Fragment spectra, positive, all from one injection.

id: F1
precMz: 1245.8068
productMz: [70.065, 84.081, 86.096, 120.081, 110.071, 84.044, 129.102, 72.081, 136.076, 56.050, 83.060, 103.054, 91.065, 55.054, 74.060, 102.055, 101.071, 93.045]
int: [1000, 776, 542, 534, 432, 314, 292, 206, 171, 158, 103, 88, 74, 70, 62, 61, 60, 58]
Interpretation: Fragments with one fitting formula: 136.076 C8H10NO+, 129.102 C6H13N2O+, 120.081 C8H10N+, 110.071 C5H8N3+, 103.054 C8H7+, 102.055 C4H8NO2+, 101.071 C4H9N2O+, 93.045 C5H5N2+, 86.096 C5H12N+, 84.081 C5H10N+, 84.044 C4H6NO+, 83.060 C4H7N2+, 74.060 C3H8NO+, 72.081 C4H10N+, 70.065 C4H8N+, 56.050 C3H6N+, 55.054 C4H7+. Commonly read as 136.076 (tyrosine immonium), 120.081 (phenylalanine immonium), 110.071 (histidine immonium), though other structures fit. RT 297 s.

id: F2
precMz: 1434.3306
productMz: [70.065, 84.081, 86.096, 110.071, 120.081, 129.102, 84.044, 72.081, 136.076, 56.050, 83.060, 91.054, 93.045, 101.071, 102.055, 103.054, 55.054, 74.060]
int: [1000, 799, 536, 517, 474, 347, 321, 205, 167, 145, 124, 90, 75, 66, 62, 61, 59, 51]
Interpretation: Fragments with one fitting formula: 136.076 C8H10NO+, 129.102 C6H13N2O+, 120.081 C8H10N+, 110.071 C5H8N3+, 103.054 C8H7+, 102.055 C4H8NO2+, 101.071 C4H9N2O+, 93.045 C5H5N2+, 91.054 C7H7+, 86.096 C5H12N+, 84.081 C5H10N+, 84.044 C4H6NO+, 83.060 C4H7N2+, 74.060 C3H8NO+, 72.081 C4H10N+, 70.065 C4H8N+, 56.050 C3H6N+, 55.054 C4H7+. Commonly read as 136.076 (tyrosine immonium), 120.081 (phenylalanine immonium), 110.071 (histidine immonium), though other structures fit. RT 294 s.

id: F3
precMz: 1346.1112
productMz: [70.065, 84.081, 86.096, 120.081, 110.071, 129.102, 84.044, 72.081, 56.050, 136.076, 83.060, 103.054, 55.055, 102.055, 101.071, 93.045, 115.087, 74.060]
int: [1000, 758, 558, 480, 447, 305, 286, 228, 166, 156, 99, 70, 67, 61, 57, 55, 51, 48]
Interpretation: Fragments with one fitting formula: 136.076 C8H10NO+, 129.102 C6H13N2O+, 120.081 C8H10N+, 115.087 C5H11N2O+, 110.071 C5H8N3+, 103.054 C8H7+, 102.055 C4H8NO2+, 101.071 C4H9N2O+, 93.045 C5H5N2+, 86.096 C5H12N+, 84.081 C5H10N+, 84.044 C4H6NO+, 83.060 C4H7N2+, 72.081 C4H10N+, 70.065 C4H8N+, 56.050 C3H6N+, 55.055 C4H7+. Commonly read as 136.076 (tyrosine immonium), 120.081 (phenylalanine immonium), 110.071 (histidine immonium), though other structures fit. RT 294 s.

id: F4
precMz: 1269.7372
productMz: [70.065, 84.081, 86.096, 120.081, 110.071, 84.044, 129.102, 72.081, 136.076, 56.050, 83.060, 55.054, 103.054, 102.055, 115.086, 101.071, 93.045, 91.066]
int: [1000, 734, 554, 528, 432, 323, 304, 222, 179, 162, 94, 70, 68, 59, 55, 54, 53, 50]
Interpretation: Fragments with one fitting formula: 136.076 C8H10NO+, 129.102 C6H13N2O+, 120.081 C8H10N+, 115.086 C5H11N2O+, 110.071 C5H8N3+, 103.054 C8H7+, 102.055 C4H8NO2+, 101.071 C4H9N2O+, 93.045 C5H5N2+, 86.096 C5H12N+, 84.081 C5H10N+, 84.044 C4H6NO+, 83.060 C4H7N2+, 72.081 C4H10N+, 70.065 C4H8N+, 56.050 C3H6N+, 55.054 C4H7+. Commonly read as 136.076 (tyrosine immonium), 120.081 (phenylalanine immonium), 110.071 (histidine immonium), though other structures fit. RT 296 s.

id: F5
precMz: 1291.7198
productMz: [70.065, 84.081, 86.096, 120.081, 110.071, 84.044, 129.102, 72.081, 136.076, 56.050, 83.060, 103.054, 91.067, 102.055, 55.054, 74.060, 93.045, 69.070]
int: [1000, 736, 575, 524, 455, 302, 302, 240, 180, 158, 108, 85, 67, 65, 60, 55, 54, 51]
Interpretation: Fragments with one fitting formula: 136.076 C8H10NO+, 129.102 C6H13N2O+, 120.081 C8H10N+, 110.071 C5H8N3+, 103.054 C8H7+, 102.055 C4H8NO2+, 93.045 C5H5N2+, 86.096 C5H12N+, 84.081 C5H10N+, 84.044 C4H6NO+, 83.060 C4H7N2+, 74.060 C3H8NO+, 72.081 C4H10N+, 70.065 C4H8N+, 69.070 C5H9+, 56.050 C3H6N+, 55.054 C4H7+. Commonly read as 136.076 (tyrosine immonium), 120.081 (phenylalanine immonium), 110.071 (histidine immonium), though other structures fit. RT 293 s.

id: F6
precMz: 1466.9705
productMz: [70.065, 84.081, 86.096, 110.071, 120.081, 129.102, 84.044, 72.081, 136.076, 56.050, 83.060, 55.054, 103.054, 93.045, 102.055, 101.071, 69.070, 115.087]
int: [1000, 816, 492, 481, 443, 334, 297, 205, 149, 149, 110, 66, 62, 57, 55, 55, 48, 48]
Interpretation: Fragments with one fitting formula: 136.076 C8H10NO+, 129.102 C6H13N2O+, 120.081 C8H10N+, 110.071 C5H8N3+, 103.054 C8H7+, 102.055 C4H8NO2+, 101.071 C4H9N2O+, 93.045 C5H5N2+, 86.096 C5H12N+, 84.081 C5H10N+, 84.044 C4H6NO+, 83.060 C4H7N2+, 72.081 C4H10N+, 70.065 C4H8N+, 56.050 C3H6N+, 55.054 C4H7+. Commonly read as 120.081 (phenylalanine immonium), 110.071 (histidine immonium), 86.096 (leucine or isoleucine immonium), though other structures fit. RT 295 s.

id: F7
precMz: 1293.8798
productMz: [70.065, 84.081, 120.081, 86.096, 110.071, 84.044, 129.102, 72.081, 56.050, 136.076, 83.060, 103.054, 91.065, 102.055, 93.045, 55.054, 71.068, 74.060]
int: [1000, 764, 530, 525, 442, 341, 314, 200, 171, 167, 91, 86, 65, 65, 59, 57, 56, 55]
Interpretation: Fragments with one fitting formula: 136.076 C8H10NO+, 129.102 C6H13N2O+, 120.081 C8H10N+, 110.071 C5H8N3+, 103.054 C8H7+, 102.055 C4H8NO2+, 93.045 C5H5N2+, 86.096 C5H12N+, 84.081 C5H10N+, 84.044 C4H6NO+, 83.060 C4H7N2+, 74.060 C3H8NO+, 72.081 C4H10N+, 70.065 C4H8N+, 56.050 C3H6N+, 55.054 C4H7+. Commonly read as 136.076 (tyrosine immonium), 120.081 (phenylalanine immonium), 110.071 (histidine immonium), though other structures fit. RT 294 s.

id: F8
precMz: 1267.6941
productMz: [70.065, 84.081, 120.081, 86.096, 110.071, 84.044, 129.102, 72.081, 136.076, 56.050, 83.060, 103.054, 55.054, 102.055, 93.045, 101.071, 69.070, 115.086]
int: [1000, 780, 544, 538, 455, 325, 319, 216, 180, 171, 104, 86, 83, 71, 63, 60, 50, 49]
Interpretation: Fragments with one fitting formula: 136.076 C8H10NO+, 129.102 C6H13N2O+, 120.081 C8H10N+, 110.071 C5H8N3+, 103.054 C8H7+, 102.055 C4H8NO2+, 101.071 C4H9N2O+, 93.045 C5H5N2+, 86.096 C5H12N+, 84.081 C5H10N+, 84.044 C4H6NO+, 83.060 C4H7N2+, 72.081 C4H10N+, 70.065 C4H8N+, 56.050 C3H6N+, 55.054 C4H7+. Commonly read as 136.076 (tyrosine immonium), 120.081 (phenylalanine immonium), 110.071 (histidine immonium), though other structures fit. RT 293 s.

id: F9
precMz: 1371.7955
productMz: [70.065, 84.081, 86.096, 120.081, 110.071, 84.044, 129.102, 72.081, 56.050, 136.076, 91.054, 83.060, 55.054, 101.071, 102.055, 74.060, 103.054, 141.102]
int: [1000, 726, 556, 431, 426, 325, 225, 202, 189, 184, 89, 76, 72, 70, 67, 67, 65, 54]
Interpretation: Fragments with one fitting formula: 141.102 C7H13N2O+, 136.076 C8H10NO+, 129.102 C6H13N2O+, 120.081 C8H10N+, 110.071 C5H8N3+, 103.054 C8H7+, 102.055 C4H8NO2+, 101.071 C4H9N2O+, 91.054 C7H7+, 86.096 C5H12N+, 84.081 C5H10N+, 84.044 C4H6NO+, 83.060 C4H7N2+, 74.060 C3H8NO+, 72.081 C4H10N+, 70.065 C4H8N+, 56.050 C3H6N+, 55.054 C4H7+. Commonly read as 136.076 (tyrosine immonium), 120.081 (phenylalanine immonium), 110.071 (histidine immonium), though other structures fit. RT 296 s.

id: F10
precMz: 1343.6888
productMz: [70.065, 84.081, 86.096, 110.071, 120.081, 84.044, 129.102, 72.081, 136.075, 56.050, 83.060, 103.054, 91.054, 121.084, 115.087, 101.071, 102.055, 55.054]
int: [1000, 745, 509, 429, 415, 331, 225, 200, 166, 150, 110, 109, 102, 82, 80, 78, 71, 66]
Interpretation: Fragments with one fitting formula: 136.075 C8H10NO+, 129.102 C6H13N2O+, 120.081 C8H10N+, 115.087 C5H11N2O+, 110.071 C5H8N3+, 103.054 C8H7+, 102.055 C4H8NO2+, 101.071 C4H9N2O+, 91.054 C7H7+, 86.096 C5H12N+, 84.081 C5H10N+, 84.044 C4H6NO+, 83.060 C4H7N2+, 72.081 C4H10N+, 70.065 C4H8N+, 56.050 C3H6N+, 55.054 C4H7+. Commonly read as 136.075 (tyrosine immonium), 120.081 (phenylalanine immonium), 110.071 (histidine immonium), though other structures fit. RT 296 s.

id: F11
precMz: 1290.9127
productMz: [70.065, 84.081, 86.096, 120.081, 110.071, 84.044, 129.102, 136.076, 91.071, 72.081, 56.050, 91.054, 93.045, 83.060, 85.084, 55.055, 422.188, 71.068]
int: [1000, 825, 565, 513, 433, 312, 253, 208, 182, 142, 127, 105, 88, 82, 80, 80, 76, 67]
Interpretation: Fragments with one fitting formula: 136.076 C8H10NO+, 129.102 C6H13N2O+, 120.081 C8H10N+, 110.071 C5H8N3+, 93.045 C5H5N2+, 91.054 C7H7+, 86.096 C5H12N+, 84.081 C5H10N+, 84.044 C4H6NO+, 83.060 C4H7N2+, 72.081 C4H10N+, 70.065 C4H8N+, 56.050 C3H6N+, 55.055 C4H7+. Commonly read as 136.076 (tyrosine immonium), 120.081 (phenylalanine immonium), 110.071 (histidine immonium), though other structures fit. RT 294 s.

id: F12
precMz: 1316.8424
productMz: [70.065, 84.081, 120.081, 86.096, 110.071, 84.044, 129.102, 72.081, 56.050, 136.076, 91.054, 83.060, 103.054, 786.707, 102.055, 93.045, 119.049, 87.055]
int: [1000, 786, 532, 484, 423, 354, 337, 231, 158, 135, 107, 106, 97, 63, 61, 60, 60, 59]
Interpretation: Fragments with one fitting formula: 136.076 C8H10NO+, 129.102 C6H13N2O+, 120.081 C8H10N+, 110.071 C5H8N3+, 103.054 C8H7+, 102.055 C4H8NO2+, 93.045 C5H5N2+, 91.054 C7H7+, 87.055 C3H7N2O+, 86.096 C5H12N+, 84.081 C5H10N+, 84.044 C4H6NO+, 83.060 C4H7N2+, 72.081 C4H10N+, 70.065 C4H8N+, 56.050 C3H6N+. Commonly read as 120.081 (phenylalanine immonium), 110.071 (histidine immonium), 86.096 (leucine or isoleucine immonium), though other structures fit. RT 295 s.

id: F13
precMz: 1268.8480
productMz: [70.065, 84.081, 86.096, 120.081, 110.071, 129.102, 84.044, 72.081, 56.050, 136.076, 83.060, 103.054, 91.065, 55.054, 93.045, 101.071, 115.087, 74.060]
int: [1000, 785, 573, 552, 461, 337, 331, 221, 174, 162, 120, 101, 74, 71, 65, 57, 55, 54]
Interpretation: Fragments with one fitting formula: 136.076 C8H10NO+, 129.102 C6H13N2O+, 120.081 C8H10N+, 115.087 C5H11N2O+, 110.071 C5H8N3+, 103.054 C8H7+, 101.071 C4H9N2O+, 93.045 C5H5N2+, 86.096 C5H12N+, 84.081 C5H10N+, 84.044 C4H6NO+, 83.060 C4H7N2+, 74.060 C3H8NO+, 72.081 C4H10N+, 70.065 C4H8N+, 56.050 C3H6N+, 55.054 C4H7+. Commonly read as 136.076 (tyrosine immonium), 120.081 (phenylalanine immonium), 110.071 (histidine immonium), though other structures fit. RT 293 s.

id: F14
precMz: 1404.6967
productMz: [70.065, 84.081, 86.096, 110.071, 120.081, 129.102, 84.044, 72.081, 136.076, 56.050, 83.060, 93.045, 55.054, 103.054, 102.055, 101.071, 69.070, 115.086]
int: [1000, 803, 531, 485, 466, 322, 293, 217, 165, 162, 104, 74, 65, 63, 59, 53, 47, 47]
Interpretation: Fragments with one fitting formula: 136.076 C8H10NO+, 129.102 C6H13N2O+, 120.081 C8H10N+, 110.071 C5H8N3+, 103.054 C8H7+, 102.055 C4H8NO2+, 101.071 C4H9N2O+, 93.045 C5H5N2+, 86.096 C5H12N+, 84.081 C5H10N+, 84.044 C4H6NO+, 83.060 C4H7N2+, 72.081 C4H10N+, 70.065 C4H8N+, 56.050 C3H6N+, 55.054 C4H7+. Commonly read as 136.076 (tyrosine immonium), 120.081 (phenylalanine immonium), 110.071 (histidine immonium), though other structures fit. RT 295 s.

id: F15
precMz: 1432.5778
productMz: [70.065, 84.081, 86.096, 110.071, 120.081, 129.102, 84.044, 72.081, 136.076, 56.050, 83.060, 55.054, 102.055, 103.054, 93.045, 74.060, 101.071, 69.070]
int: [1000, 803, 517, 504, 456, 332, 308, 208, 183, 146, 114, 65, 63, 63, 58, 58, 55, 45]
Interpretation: Fragments with one fitting formula: 136.076 C8H10NO+, 129.102 C6H13N2O+, 120.081 C8H10N+, 110.071 C5H8N3+, 103.054 C8H7+, 102.055 C4H8NO2+, 101.071 C4H9N2O+, 93.045 C5H5N2+, 86.096 C5H12N+, 84.081 C5H10N+, 84.044 C4H6NO+, 83.060 C4H7N2+, 74.060 C3H8NO+, 72.081 C4H10N+, 70.065 C4H8N+, 56.050 C3H6N+, 55.054 C4H7+. Commonly read as 136.076 (tyrosine immonium), 120.081 (phenylalanine immonium), 110.071 (histidine immonium), though other structures fit. RT 294 s.

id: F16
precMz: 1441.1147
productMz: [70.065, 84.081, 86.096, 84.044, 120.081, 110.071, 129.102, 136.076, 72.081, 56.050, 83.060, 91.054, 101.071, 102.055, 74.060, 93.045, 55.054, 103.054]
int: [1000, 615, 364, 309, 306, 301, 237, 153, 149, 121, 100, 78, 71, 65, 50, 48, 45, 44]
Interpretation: Fragments with one fitting formula: 136.076 C8H10NO+, 129.102 C6H13N2O+, 120.081 C8H10N+, 110.071 C5H8N3+, 102.055 C4H8NO2+, 101.071 C4H9N2O+, 91.054 C7H7+, 86.096 C5H12N+, 84.081 C5H10N+, 84.044 C4H6NO+, 83.060 C4H7N2+, 74.060 C3H8NO+, 72.081 C4H10N+, 70.065 C4H8N+, 56.050 C3H6N+. Commonly read as 136.076 (tyrosine immonium), 120.081 (phenylalanine immonium), 110.071 (histidine immonium), though other structures fit. RT 296 s.

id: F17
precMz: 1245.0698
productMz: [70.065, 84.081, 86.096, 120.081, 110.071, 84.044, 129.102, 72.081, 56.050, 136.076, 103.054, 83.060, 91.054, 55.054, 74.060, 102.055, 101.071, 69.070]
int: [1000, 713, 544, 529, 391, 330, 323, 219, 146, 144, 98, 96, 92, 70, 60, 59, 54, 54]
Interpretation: Fragments with one fitting formula: 136.076 C8H10NO+, 129.102 C6H13N2O+, 120.081 C8H10N+, 110.071 C5H8N3+, 103.054 C8H7+, 102.055 C4H8NO2+, 101.071 C4H9N2O+, 91.054 C7H7+, 86.096 C5H12N+, 84.081 C5H10N+, 84.044 C4H6NO+, 83.060 C4H7N2+, 74.060 C3H8NO+, 72.081 C4H10N+, 70.065 C4H8N+, 69.070 C5H9+, 56.050 C3H6N+, 55.054 C4H7+. Commonly read as 120.081 (phenylalanine immonium), 110.071 (histidine immonium), 86.096 (leucine or isoleucine immonium), though other structures fit. RT 296 s.

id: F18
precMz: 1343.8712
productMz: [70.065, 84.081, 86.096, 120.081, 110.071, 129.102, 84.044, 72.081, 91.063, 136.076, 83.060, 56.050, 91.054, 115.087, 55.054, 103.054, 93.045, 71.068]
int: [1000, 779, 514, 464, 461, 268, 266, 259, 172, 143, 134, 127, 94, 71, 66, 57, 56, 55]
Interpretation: Fragments with one fitting formula: 136.076 C8H10NO+, 129.102 C6H13N2O+, 120.081 C8H10N+, 115.087 C5H11N2O+, 110.071 C5H8N3+, 103.054 C8H7+, 93.045 C5H5N2+, 91.054 C7H7+, 86.096 C5H12N+, 84.081 C5H10N+, 84.044 C4H6NO+, 83.060 C4H7N2+, 72.081 C4H10N+, 70.065 C4H8N+, 56.050 C3H6N+, 55.054 C4H7+. Commonly read as 120.081 (phenylalanine immonium), 110.071 (histidine immonium), 86.096 (leucine or isoleucine immonium), though other structures fit. RT 295 s.

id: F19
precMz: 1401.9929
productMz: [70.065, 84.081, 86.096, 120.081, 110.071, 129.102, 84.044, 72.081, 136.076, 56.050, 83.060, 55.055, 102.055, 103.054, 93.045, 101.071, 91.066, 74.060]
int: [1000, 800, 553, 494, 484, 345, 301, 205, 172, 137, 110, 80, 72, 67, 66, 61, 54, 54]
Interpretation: Fragments with one fitting formula: 136.076 C8H10NO+, 129.102 C6H13N2O+, 120.081 C8H10N+, 110.071 C5H8N3+, 103.054 C8H7+, 102.055 C4H8NO2+, 101.071 C4H9N2O+, 93.045 C5H5N2+, 86.096 C5H12N+, 84.081 C5H10N+, 84.044 C4H6NO+, 83.060 C4H7N2+, 74.060 C3H8NO+, 72.081 C4H10N+, 70.065 C4H8N+, 56.050 C3H6N+, 55.055 C4H7+. Commonly read as 136.076 (tyrosine immonium), 120.081 (phenylalanine immonium), 110.071 (histidine immonium), though other structures fit. RT 293 s.

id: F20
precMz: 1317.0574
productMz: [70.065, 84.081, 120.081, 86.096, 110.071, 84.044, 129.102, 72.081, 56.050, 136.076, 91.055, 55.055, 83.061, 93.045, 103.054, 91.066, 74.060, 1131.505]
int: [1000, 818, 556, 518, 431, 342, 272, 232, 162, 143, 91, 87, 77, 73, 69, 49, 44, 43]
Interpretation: Fragments with one fitting formula: 136.076 C8H10NO+, 129.102 C6H13N2O+, 120.081 C8H10N+, 110.071 C5H8N3+, 103.054 C8H7+, 93.045 C5H5N2+, 91.055 C7H7+, 86.096 C5H12N+, 84.081 C5H10N+, 84.044 C4H6NO+, 83.061 C4H7N2+, 72.081 C4H10N+, 70.065 C4H8N+, 56.050 C3H6N+, 55.055 C4H7+. Commonly read as 120.081 (phenylalanine immonium), 110.071 (histidine immonium), 86.096 (leucine or isoleucine immonium), though other structures fit. RT 294 s.

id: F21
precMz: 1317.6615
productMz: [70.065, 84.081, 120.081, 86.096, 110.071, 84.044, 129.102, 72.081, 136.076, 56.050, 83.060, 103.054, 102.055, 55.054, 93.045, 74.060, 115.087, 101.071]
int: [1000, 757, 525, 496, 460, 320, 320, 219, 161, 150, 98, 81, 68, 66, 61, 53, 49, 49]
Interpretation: Fragments with one fitting formula: 136.076 C8H10NO+, 129.102 C6H13N2O+, 120.081 C8H10N+, 110.071 C5H8N3+, 103.054 C8H7+, 102.055 C4H8NO2+, 93.045 C5H5N2+, 86.096 C5H12N+, 84.081 C5H10N+, 84.044 C4H6NO+, 83.060 C4H7N2+, 74.060 C3H8NO+, 72.081 C4H10N+, 70.065 C4H8N+, 56.050 C3H6N+, 55.054 C4H7+. Commonly read as 136.076 (tyrosine immonium), 120.081 (phenylalanine immonium), 110.071 (histidine immonium), though other structures fit. RT 293 s.

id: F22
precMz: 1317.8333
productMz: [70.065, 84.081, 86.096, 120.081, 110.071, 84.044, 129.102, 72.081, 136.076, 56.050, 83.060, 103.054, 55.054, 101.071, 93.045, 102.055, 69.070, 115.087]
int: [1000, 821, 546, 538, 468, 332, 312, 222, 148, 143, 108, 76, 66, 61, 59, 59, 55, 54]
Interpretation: Fragments with one fitting formula: 136.076 C8H10NO+, 129.102 C6H13N2O+, 120.081 C8H10N+, 115.087 C5H11N2O+, 110.071 C5H8N3+, 103.054 C8H7+, 102.055 C4H8NO2+, 101.071 C4H9N2O+, 93.045 C5H5N2+, 86.096 C5H12N+, 84.081 C5H10N+, 84.044 C4H6NO+, 83.060 C4H7N2+, 72.081 C4H10N+, 70.065 C4H8N+, 69.070 C5H9+, 56.050 C3H6N+, 55.054 C4H7+. Commonly read as 120.081 (phenylalanine immonium), 110.071 (histidine immonium), 86.096 (leucine or isoleucine immonium), though other structures fit. RT 296 s.

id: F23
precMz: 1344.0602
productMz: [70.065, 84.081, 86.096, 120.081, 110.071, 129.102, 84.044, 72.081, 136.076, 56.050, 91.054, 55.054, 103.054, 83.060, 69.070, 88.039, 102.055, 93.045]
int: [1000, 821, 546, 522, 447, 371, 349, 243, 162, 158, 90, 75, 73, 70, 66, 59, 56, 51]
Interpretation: Fragments with one fitting formula: 136.076 C8H10NO+, 129.102 C6H13N2O+, 120.081 C8H10N+, 110.071 C5H8N3+, 103.054 C8H7+, 102.055 C4H8NO2+, 93.045 C5H5N2+, 91.054 C7H7+, 88.039 C3H6NO2+, 86.096 C5H12N+, 84.081 C5H10N+, 84.044 C4H6NO+, 83.060 C4H7N2+, 72.081 C4H10N+, 70.065 C4H8N+, 69.070 C5H9+, 56.050 C3H6N+, 55.054 C4H7+. Commonly read as 136.076 (tyrosine immonium), 120.081 (phenylalanine immonium), 110.071 (histidine immonium), though other structures fit. RT 296 s.

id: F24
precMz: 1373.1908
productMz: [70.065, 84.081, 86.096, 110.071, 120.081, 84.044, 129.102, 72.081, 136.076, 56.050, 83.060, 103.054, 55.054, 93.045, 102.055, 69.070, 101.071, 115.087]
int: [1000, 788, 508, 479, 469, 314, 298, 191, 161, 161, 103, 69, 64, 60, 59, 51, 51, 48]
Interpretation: Fragments with one fitting formula: 136.076 C8H10NO+, 129.102 C6H13N2O+, 120.081 C8H10N+, 110.071 C5H8N3+, 103.054 C8H7+, 102.055 C4H8NO2+, 101.071 C4H9N2O+, 93.045 C5H5N2+, 86.096 C5H12N+, 84.081 C5H10N+, 84.044 C4H6NO+, 83.060 C4H7N2+, 72.081 C4H10N+, 70.065 C4H8N+, 69.070 C5H9+, 56.050 C3H6N+, 55.054 C4H7+. Commonly read as 136.076 (tyrosine immonium), 120.081 (phenylalanine immonium), 110.071 (histidine immonium), though other structures fit. RT 295 s.

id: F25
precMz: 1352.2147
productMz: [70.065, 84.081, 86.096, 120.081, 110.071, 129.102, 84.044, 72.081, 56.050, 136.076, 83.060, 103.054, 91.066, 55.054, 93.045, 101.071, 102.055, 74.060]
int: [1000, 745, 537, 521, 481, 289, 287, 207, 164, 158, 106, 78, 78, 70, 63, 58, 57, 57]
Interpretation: Fragments with one fitting formula: 136.076 C8H10NO+, 129.102 C6H13N2O+, 120.081 C8H10N+, 110.071 C5H8N3+, 103.054 C8H7+, 102.055 C4H8NO2+, 101.071 C4H9N2O+, 93.045 C5H5N2+, 86.096 C5H12N+, 84.081 C5H10N+, 84.044 C4H6NO+, 83.060 C4H7N2+, 74.060 C3H8NO+, 72.081 C4H10N+, 70.065 C4H8N+, 56.050 C3H6N+, 55.054 C4H7+. Commonly read as 136.076 (tyrosine immonium), 120.081 (phenylalanine immonium), 110.071 (histidine immonium), though other structures fit. RT 293 s.

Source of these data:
Sample origin: Mus musculus
Mass spectrometer: Q Exactive
Preparation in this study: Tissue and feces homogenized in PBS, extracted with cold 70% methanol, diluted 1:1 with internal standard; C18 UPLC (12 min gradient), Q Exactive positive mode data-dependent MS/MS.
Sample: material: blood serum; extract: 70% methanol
Dataset: BAAT knockout mouse metabolome
